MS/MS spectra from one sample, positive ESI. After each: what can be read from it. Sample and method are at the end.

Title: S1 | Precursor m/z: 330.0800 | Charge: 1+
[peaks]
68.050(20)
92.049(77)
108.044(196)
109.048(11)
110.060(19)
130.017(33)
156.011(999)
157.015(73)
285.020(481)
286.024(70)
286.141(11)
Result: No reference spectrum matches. Tentative formulas, best first: C17H16NO4S+ (82% of fragment height). The first would be C17H15NO4S as [M+H]+. If C17H16NO4S+: peaks explained: 285.020 C15H9O4S+, 156.011 C6H6NO2S+, 108.044 C6H6NO+, 92.049 C6H6N+. Retention time: 2.1 min.

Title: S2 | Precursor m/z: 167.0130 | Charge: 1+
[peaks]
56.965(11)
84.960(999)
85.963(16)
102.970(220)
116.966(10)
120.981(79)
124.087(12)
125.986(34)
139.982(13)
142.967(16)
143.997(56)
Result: Reads as inorganic or metal-containing ion. (p = 0.80). Retention time: 2.1 min.

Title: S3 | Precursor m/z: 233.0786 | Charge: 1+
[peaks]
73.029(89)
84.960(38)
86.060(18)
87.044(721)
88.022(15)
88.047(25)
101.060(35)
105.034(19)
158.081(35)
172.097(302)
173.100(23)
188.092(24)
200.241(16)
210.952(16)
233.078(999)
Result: [M+Na]+ of C11H14O4; best candidate, uncertain: 2-(2-Hydroxyethoxy)ethyl benzoate, O=C(OCCOCCO)c1ccccc1. Another ion of the same compound would help confirm this. (p = 0.69). Retention time: 2.3 min.
Peak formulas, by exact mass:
  m/z 73.029 C3H5O2+
  m/z 87.044 C4H7O2+
  m/z 101.060 C5H9O2+
  m/z 233.078 precursor

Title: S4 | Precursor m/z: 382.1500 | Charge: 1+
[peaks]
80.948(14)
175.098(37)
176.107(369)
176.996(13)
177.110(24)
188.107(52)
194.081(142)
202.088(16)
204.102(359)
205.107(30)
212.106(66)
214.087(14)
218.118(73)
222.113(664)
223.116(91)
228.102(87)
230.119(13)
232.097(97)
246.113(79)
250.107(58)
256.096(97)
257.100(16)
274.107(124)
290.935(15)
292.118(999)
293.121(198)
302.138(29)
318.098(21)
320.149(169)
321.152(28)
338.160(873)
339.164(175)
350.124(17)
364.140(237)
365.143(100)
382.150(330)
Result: Likely formula C18H23NO8 ([M+H]+, ion C18H24NO8+). (p = 0.87). Retention time: 2.2 min.
Peak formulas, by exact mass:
  m/z 176.107 C11H14NO+
  m/z 188.107 C12H14NO+
  m/z 194.081 C10H12NO3+
  m/z 204.102 C12H14NO2+
  m/z 212.106 C14H14NO+
  m/z 218.118 C13H16NO2+
  m/z 222.113 C12H16NO3+
  m/z 228.102 C14H14NO2+
  m/z 232.097 C13H14NO3+
  m/z 246.113 C14H16NO3+
  m/z 250.107 C13H16NO4+
  m/z 256.096 C15H14NO3+
  m/z 274.107 C15H16NO4+
  m/z 292.118 C15H18NO5+ loss of C3H6O3
  m/z 320.149 C17H22NO5+ loss of CH2O3
  m/z 338.160 C17H24NO6+ loss of CO2
  m/z 364.140 C18H22NO7+ loss of H2O
  m/z 382.150 precursor

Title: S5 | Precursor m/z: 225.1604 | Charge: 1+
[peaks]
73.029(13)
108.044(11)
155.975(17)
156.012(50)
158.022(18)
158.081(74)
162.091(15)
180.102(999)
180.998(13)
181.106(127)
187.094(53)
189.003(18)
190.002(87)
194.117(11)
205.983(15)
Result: Likely formula C12H20N2O2 ([M+H]+, ion C12H21N2O2+). A better scan would help confirm this. (p = 0.79). Retention time: 2.0 min.
Chance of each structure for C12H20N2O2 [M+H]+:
  2,5-bis[(dimethylamino)methyl]benzene-1,4-diol, CN(C)Cc1cc(O)c(CN(C)C)cc1O, p=10%
  none of these, p=90%
Peak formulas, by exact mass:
  m/z 180.102 C10H14NO2+ loss of C2H7N

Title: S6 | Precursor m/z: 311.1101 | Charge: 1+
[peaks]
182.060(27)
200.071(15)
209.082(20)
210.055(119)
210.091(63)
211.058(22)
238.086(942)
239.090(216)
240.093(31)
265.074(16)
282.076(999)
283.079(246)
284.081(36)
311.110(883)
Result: Ion formula probably C13H20NaO7+. Another ion of the same compound would help confirm this. Retention time: 2.1 min.

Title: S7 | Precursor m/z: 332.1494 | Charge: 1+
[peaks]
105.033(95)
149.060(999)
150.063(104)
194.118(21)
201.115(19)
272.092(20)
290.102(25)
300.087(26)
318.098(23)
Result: [M+NH4]+ of C18H18O5; best candidate, uncertain: Diethylene glycol dibenzoate, O=C(OCCOCCOC(=O)c1ccccc1)c1ccccc1. (p = 0.70). Retention time: 2.3 min.
Chance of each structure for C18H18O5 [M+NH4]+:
  Diethylene glycol dibenzoate, O=C(OCCOCCOC(=O)c1ccccc1)c1ccccc1, p=70%
  none of these, p=30%
Peak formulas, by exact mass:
  m/z 105.033 C7H5O+
  m/z 149.060 C9H9O2+

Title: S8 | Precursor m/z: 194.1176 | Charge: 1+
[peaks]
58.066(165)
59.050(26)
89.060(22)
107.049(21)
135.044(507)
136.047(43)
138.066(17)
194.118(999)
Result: [M]+ of C11H16NO2; a weak lead is (4-carboxyphenyl)methyl-trimethylazanium, C[N+](C)(C)Cc1ccc(C(=O)O)cc1 or something close to it. (p = 0.52). Retention time: 2.3 min.
Chance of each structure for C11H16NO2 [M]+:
  (4-carboxyphenyl)methyl-trimethylazanium, C[N+](C)(C)Cc1ccc(C(=O)O)cc1, p=20%
  (3-carboxyphenyl)methyl-trimethylazanium, C[N+](C)(C)Cc1cccc(C(=O)O)c1, p=6%
  none of these, p=74%
Peak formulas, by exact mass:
  m/z 58.066 C3H8N+
  m/z 59.050 C3H7O+
  m/z 107.049 C7H7O+ loss of C4H9NO
  m/z 135.044 C8H7O2+ loss of C3H9N
  m/z 194.118 precursor

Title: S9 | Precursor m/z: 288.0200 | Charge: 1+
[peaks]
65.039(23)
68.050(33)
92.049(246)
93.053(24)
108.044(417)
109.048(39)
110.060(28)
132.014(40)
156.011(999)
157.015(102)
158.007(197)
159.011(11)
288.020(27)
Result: [M+H]+ of C10H10ClN3O3S; best candidate, uncertain: Cc1onc(NS(=O)(=O)c2ccc(N)cc2)c1Cl. (p = 0.67). Retention time: 2.1 min.
Chance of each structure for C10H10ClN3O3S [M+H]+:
  Cc1onc(NS(=O)(=O)c2ccc(N)cc2)c1Cl, p=67%
  none of these, p=33%
Peak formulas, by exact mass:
  m/z 92.049 C6H6N+
  m/z 108.044 C6H6NO+
  m/z 156.011 C6H6NO2S+
  m/z 288.020 precursor

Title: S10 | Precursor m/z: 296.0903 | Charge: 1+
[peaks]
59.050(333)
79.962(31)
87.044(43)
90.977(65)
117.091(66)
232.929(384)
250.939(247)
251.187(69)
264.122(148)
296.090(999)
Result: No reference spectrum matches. Formula: undetermined. Small ions: 87.044 C4H7O2+, 59.050 C3H7O+. Retention time: 2.1 min.

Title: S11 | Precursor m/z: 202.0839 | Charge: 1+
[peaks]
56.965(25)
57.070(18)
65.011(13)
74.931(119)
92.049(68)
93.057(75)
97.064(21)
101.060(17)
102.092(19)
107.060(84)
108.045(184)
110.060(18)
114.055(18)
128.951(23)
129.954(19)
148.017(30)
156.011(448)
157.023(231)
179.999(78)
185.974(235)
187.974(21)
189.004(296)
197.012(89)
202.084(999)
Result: The ion is C10H13NNaO2+. Another ion of the same compound would help confirm this. Much of the strong signal is not assigned to this ion. Retention time: 2.0 min.

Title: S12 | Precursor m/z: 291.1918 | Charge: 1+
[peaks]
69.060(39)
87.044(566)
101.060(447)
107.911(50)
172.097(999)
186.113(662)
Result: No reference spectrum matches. Tentative formulas, best first: C13H27N2O5+ (88% of fragment height). The first would be C13H26N2O5 as [M+H]+. If C13H27N2O5+: fragment formulas: 186.113 C9H16NO3+, 172.097 C8H14NO3+, 101.060 C5H9O2+, 87.044 C4H7O2+. Retention time: 2.1 min.

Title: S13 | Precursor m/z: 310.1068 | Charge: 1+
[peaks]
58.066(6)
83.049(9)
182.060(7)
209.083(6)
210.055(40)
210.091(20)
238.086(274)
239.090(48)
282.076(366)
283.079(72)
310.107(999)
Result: Ion formula probably C18H16NO4+. (p = 0.58). Retention time: 2.2 min.
Peak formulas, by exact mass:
  m/z 210.055 C13H8NO2+
  m/z 210.091 C14H12NO+
  m/z 238.086 C15H12NO2+ loss of C3H4O2
  m/z 282.076 C16H12NO4+ loss of C2H4
  m/z 310.107 precursor

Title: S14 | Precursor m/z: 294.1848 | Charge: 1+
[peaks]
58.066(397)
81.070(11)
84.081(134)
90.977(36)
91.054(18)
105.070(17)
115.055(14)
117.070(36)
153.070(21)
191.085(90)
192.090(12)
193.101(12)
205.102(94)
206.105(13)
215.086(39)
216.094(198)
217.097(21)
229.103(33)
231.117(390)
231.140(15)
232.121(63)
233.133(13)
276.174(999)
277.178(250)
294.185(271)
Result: Likely E-10-Hydroxyamitriptyline, CN(C)CCC=C1c2ccccc2CC(O)c2ccccc21 (C20H23NO, [M+H]+). (p = 0.73). Retention time: 2.3 min.
Chance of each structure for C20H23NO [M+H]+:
  E-10-Hydroxyamitriptyline, CN(C)CCC=C1c2ccccc2CC(O)c2ccccc21, p=73%
  CN(C)CCCC1(O)c2ccccc2C=Cc2ccccc21, p=5%
  none of these, p=22%
Peak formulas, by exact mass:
  m/z 58.066 C3H8N+ dimethyliminium
  m/z 84.081 C5H10N+
  m/z 191.085 C15H11+
  m/z 205.102 C16H13+ loss of C4H11NO
  m/z 216.094 C17H12+•
  m/z 231.117 C18H15+ loss of C2H9NO
  m/z 276.174 C20H22N+ loss of H2O
  m/z 294.185 precursor

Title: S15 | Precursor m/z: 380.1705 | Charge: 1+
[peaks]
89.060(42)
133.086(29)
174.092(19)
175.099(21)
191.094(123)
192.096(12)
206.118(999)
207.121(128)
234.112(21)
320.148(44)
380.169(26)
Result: Likely formula C19H25NO7 ([M+H]+, ion C19H26NO7+). (p = 0.77). Retention time: 2.2 min.
Peak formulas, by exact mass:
  m/z 89.060 C4H9O2+
  m/z 191.094 C11H13NO2+•
  m/z 206.118 C12H16NO2+
  m/z 320.148 C17H22NO5+ loss of C2H4O2
  m/z 380.169 precursor

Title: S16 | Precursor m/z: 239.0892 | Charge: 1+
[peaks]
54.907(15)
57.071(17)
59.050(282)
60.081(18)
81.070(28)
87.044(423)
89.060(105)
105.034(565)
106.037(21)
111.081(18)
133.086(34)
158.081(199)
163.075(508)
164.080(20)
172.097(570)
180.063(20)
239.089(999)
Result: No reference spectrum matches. Formula: undetermined. Small ions: 89.060 C4H9O2+, 87.044 C4H7O2+, 59.050 C3H7O+. Often a marker: 89.060 (polyethylene glycol unit); isomers are possible. Retention time: 2.0 min.

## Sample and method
Sample origin: Homo sapiens
Mass spectrometer: Q Exactive
Method: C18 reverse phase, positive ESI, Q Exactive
Run type: standard
Extract: ethanol-water (9:1)
